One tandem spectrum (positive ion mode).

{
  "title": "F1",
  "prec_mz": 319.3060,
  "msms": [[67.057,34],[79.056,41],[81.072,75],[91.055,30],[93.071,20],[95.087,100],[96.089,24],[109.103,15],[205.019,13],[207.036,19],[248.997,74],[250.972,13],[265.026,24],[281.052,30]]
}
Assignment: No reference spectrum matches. No confident formula. Low-mass fragments fit 95.087 C7H11+, 93.071 C7H9+, 91.055 C7H7+. tR 705 s.

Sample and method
Instrument: Xevo G2 Q-Tof
Study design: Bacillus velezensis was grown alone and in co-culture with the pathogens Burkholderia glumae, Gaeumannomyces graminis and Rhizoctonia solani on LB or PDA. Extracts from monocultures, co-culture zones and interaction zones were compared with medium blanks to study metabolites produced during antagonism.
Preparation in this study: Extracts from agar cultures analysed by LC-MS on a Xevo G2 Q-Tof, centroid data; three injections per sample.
Medium: PDA
Run type: medium control
Data set: Cocultivos B. velezensis contra patogenos B. glumae, G. graminis y R. solani
Tags: coculture
